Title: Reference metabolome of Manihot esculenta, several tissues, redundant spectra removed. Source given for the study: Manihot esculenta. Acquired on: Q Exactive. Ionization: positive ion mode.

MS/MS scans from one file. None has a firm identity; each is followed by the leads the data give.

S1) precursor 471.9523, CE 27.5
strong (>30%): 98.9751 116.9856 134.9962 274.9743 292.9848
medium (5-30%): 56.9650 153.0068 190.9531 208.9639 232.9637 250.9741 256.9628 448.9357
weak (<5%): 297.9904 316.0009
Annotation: Reads as inorganic or metal-containing ion.

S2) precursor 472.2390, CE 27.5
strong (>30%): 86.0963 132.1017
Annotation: Small ions: 132.1017 C6H14NO2+, 86.0963 C5H12N+. Possible markers: 86.0963 (leucine or isoleucine immonium). Ranked ion formulas (unconfirmed): C19H38NO12+ 0.76. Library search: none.

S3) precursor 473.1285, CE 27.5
strong (>30%): 179.0335 [C9H7O4+]
medium (5-30%): 123.0438 [C7H7O2+] 133.0282 [C8H5O2+] 341.0860 [C15H17O9+ (loss of C5H8O4)]
weak (<5%): 69.0335 [C4H5O+] 85.0283 [C4H5O2+] 151.0388 [C8H7O3+]
Annotation: Tentatively O=c1ccc2cc(OC3OC(COC4OCC(O)(CO)C4O)C(O)C(O)C3O)c(O)cc2o1 or a related isomer (C20H24O13, [M+H]+). Likely class: Coumarins and derivatives.
Ranked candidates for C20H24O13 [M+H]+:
  O=c1ccc2cc(OC3OC(COC4OCC(O)(CO)C4O)C(O)C(O)C3O)c(O)cc2o1 (9%)
  O=c1ccc2cc(O)c(OC3OC(COC4OCC(O)(CO)C4O)C(O)C(O)C3O)cc2o1 (5%)
  not listed (86%)
